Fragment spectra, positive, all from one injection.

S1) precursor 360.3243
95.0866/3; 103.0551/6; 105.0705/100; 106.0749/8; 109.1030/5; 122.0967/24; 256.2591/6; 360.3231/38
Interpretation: Likely C16 0 N-Acyl 2-phenylethylamine, CCCCCCCCCCCCCCCC(=O)NCCc1ccccc1 or a close isomer (C24H41NO, [M+H]+). Class: Fatty Acyls. It comes off at 472 s.
Assigned peaks: 360.3231 C24H42NO+ precursor; 122.0967 C8H12N+; 105.0705 C8H9+; 103.0551 C8H7+
Chance of each structure for C24H41NO [M+H]+: C16 0 N-Acyl 2-phenylethylamine, CCCCCCCCCCCCCCCC(=O)NCCc1ccccc1: 0.80; none of these: 0.20

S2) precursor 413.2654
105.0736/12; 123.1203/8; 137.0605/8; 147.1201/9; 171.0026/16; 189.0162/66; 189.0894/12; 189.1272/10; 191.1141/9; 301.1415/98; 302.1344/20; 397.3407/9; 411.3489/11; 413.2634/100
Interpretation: Formula: undetermined. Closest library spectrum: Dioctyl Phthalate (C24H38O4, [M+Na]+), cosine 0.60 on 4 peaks; too weak to name it. It comes off at 504 s.

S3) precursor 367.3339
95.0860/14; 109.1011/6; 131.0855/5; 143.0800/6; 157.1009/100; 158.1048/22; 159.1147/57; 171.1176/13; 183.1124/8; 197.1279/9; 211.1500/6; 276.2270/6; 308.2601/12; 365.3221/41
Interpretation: Neutral losses: C3H9N to 308.2601. Low-mass fragments fit 157.1009 C12H13+, 131.0855 C10H11+, 109.1011 C8H13+, 95.0860 C7H11+. Formula: undetermined. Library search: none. It comes off at 481 s.

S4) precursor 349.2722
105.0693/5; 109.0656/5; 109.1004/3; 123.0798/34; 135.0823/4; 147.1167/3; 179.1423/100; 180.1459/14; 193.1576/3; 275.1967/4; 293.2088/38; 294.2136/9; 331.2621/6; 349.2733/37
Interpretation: C22H37O3+; most likely C22H36O3 as [M+H]+. No structure assigned. This scan alone may not settle the call. It comes off at 447 s.
Assigned peaks: 349.2733 C22H37O3+ precursor; 179.1423 C12H19O+; 123.0798 C8H11O+; 109.0656 C7H9O+; 105.0693 C8H9+
Chance of each structure for C22H36O3 [M+H]+: CCCC=Cc1oc(CCCCCCCCCCC(=O)O)c(C)c1C: 0.30; none of these: 0.70

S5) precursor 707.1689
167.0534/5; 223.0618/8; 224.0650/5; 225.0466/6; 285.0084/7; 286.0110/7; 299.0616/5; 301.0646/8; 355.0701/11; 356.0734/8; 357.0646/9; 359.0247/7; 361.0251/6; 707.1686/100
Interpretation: Formula: undetermined. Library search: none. It comes off at 519 s.

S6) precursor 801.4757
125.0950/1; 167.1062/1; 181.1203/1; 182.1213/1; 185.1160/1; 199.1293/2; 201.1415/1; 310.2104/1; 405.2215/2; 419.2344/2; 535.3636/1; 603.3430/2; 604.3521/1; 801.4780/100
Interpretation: Best ion formula, uncertain: C43H70NaO12+. This scan alone may not settle the call. It comes off at 512 s.

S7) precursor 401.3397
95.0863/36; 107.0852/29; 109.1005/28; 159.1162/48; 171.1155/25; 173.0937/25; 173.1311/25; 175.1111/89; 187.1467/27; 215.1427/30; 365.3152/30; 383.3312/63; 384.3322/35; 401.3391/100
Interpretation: Low-mass fragments fit 107.0852 C8H11+. Formula: undetermined. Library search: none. It comes off at 491 s.

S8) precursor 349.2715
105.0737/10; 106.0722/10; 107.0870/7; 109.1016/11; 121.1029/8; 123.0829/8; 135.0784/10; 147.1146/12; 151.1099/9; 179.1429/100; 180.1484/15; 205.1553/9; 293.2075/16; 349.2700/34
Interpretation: Low-mass fragments fit 109.1016 C8H13+. Ranked ion formulas (unconfirmed): C20H38NaO3+ (52% of fragment height). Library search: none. It comes off at 469 s.

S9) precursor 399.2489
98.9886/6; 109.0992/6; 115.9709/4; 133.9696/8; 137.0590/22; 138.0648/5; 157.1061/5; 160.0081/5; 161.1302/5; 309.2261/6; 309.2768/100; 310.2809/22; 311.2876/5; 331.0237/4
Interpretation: Best ion formula, uncertain: C23H36NaO4+. Another ion of the same compound would help confirm this. Much of the strong signal is not assigned to this ion. It comes off at 396 s.

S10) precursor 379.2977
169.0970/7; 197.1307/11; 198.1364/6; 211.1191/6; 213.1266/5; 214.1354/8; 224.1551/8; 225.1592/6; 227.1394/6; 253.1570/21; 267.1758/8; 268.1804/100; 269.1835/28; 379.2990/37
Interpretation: Ranked ion formulas (unconfirmed): C20H44O4P+ (33% of fragment height). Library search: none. It comes off at 525 s.

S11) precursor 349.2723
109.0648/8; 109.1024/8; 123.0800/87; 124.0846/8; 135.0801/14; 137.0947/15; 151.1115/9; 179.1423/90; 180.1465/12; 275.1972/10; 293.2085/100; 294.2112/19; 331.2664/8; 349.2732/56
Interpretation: C22H37O3+; most likely C22H36O3 as [M+H]+. No structure assigned. This scan alone may not settle the call. It comes off at 400 s.
Assigned peaks: 349.2732 C22H37O3+ precursor; 179.1423 C12H19O+; 151.1115 C10H15O+; 135.0801 C9H11O+; 123.0800 C8H11O+; 109.0648 C7H9O+
Chance of each structure for C22H36O3 [M+H]+: 12,15-Epoxy-13,14-dimethyleicosa-10,12,14-trienoic acid, CCCCCc1oc(C=CCCCCCCCCC(=O)O)c(C)c1C: 0.36; 10-(4-octylfuran-3-yl)dec-8-enoic acid, CCCCCCCCc1cocc1CC=CCCCCCCC(=O)O: 0.03; none of these: 0.61

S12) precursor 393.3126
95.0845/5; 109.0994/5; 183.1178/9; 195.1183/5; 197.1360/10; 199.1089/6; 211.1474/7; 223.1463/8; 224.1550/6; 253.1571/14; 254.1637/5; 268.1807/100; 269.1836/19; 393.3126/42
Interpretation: Ranked ion formulas (unconfirmed): C21H46O4P+ (43% of fragment height). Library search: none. It comes off at 539 s.

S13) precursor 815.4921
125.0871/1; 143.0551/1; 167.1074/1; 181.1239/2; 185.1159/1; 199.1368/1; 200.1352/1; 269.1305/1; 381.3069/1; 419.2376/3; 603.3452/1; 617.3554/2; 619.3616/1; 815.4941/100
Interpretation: Best ion formula, uncertain: C44H72NaO12+. This scan alone may not settle the call. It comes off at 524 s.

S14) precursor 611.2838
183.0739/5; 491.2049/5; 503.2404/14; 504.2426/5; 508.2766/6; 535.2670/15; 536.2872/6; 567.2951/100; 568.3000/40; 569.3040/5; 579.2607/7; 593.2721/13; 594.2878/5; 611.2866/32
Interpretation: C35H39N4O6+; most likely C35H38N4O6 as [M+H]+. No structure assigned. It comes off at 453 s.
Assigned peaks: 611.2866 C35H39N4O6+ precursor; 579.2607 C34H35N4O5+; 567.2951 C34H39N4O4+; 503.2404 C29H33N3O5+•
Chance of each structure for C35H38N4O6 [M+H]+: CCC1c2cc3[nH]c4c(c3C)C(=O)C(C(=O)O)c4c3nc(cc4[nH]c(cc(n2)C1C)c(C(C)=O)c4C)C(C)C3CCC(=O)OC: 0.23; none of these: 0.77

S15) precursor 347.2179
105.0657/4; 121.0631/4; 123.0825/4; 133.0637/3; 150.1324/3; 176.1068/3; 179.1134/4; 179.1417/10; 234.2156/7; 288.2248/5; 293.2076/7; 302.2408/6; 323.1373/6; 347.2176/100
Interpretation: Low-mass fragments fit 105.0657 C3H9N2O2+. Formula: undetermined. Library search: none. It comes off at 411 s.

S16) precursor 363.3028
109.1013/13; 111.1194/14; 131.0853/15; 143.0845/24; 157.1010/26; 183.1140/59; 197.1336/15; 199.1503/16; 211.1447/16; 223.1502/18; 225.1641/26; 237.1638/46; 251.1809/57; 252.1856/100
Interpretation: Low-mass fragments fit 157.1010 C12H13+, 131.0853 C10H11+, 109.1013 C8H13+. Formula: undetermined. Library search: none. It comes off at 523 s.

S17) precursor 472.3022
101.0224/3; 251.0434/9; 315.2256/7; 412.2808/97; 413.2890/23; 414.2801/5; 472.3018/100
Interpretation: C26H43NNaO5+; most likely C26H43NO5 as [M+Na]+. No structure assigned. It comes off at 438 s.

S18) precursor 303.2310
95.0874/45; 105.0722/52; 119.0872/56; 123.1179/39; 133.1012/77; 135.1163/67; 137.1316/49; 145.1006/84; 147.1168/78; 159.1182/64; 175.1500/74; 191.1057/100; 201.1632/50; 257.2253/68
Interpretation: Best ion formula, uncertain: C20H31O2+. It comes off at 401 s.

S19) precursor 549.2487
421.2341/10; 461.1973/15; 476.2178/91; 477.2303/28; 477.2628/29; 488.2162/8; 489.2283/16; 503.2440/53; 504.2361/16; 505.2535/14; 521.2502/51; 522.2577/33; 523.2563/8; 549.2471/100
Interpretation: Best ion formula, uncertain: C33H33N4O4+. This scan alone may not settle the call. It comes off at 462 s.

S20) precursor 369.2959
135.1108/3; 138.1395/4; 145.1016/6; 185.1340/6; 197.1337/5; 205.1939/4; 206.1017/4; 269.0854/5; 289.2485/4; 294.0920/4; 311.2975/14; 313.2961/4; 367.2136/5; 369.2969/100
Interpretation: Low-mass fragments fit 145.1016 C11H13+. Formula: undetermined. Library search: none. It comes off at 437 s.

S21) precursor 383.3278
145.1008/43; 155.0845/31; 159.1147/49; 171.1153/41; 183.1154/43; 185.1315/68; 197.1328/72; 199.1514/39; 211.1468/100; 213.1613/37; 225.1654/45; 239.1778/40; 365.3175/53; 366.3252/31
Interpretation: Neutral losses: H2O to 365.3175. Low-mass fragments fit 145.1008 C11H13+. Formula: undetermined. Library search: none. It comes off at 485 s.

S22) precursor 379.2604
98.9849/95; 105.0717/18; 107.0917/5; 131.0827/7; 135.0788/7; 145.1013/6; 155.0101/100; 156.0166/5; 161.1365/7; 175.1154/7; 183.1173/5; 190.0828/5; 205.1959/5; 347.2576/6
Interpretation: Low-mass fragments fit 145.1013 C11H13+. Ranked ion formulas (unconfirmed): C19H40O5P+ (46% of fragment height). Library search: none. It comes off at 423 s.

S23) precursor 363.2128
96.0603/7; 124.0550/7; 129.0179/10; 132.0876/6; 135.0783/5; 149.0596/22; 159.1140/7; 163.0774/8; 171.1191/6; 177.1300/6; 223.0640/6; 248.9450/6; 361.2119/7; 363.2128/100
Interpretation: Best ion formula, uncertain: C19H32NaO5+. Another ion of the same compound would help confirm this. It comes off at 388 s.

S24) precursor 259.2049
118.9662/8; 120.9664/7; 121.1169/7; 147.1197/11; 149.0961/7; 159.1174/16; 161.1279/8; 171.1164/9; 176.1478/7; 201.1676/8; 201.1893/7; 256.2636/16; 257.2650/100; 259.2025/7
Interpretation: Low-mass fragments fit 171.1164 C13H15+, 159.1174 C12H15+, 149.0961 C10H13O+. Formula: undetermined. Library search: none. It comes off at 429 s.

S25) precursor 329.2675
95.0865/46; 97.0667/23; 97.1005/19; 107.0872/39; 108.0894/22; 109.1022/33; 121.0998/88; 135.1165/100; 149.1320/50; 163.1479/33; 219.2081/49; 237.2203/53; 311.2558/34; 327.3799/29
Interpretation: Neutral losses: H2O to 311.2558. Formula: undetermined. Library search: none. It comes off at 409 s.

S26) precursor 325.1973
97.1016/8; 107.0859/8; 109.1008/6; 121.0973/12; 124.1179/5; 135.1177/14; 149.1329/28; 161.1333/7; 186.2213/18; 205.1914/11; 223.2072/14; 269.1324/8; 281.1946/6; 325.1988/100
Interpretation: Low-mass fragments fit 149.1329 C11H17+, 121.0973 C4H13N2O2+, 109.1008 C8H13+, 107.0859 C8H11+, 97.1016 C7H13+. Formula: undetermined. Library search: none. It comes off at 409 s.

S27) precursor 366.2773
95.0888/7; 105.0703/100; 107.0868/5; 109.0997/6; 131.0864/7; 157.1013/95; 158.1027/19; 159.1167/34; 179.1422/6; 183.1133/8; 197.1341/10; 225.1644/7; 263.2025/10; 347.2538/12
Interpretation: Ranked ion formulas (unconfirmed): C18H41NO4P+ (46% of fragment height). Top candidate: [M+H]+ of C18H40NO4P. Under C18H41NO4P+: main product ions: 179.1422 C12H19O+, 159.1167 C12H15+, 157.1013 C12H13+, 131.0864 C10H11+, 105.0703 C8H9+. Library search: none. It comes off at 427 s.

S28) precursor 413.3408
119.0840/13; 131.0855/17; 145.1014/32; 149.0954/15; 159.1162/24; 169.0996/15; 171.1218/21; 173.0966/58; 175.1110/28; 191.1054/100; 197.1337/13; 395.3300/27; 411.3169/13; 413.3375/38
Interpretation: Best ion formula, uncertain: C28H45O2+. It comes off at 477 s.

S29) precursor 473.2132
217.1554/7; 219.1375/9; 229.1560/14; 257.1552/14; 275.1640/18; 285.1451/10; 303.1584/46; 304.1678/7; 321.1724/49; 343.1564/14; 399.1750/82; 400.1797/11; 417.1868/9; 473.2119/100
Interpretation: Formula: undetermined. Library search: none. It comes off at 397 s.

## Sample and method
Source given for the study: Coral
MS platform: Q Exactive
Study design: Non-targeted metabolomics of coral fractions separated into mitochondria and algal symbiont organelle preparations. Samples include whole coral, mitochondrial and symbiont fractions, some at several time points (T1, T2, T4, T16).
Project: Coral Organelles
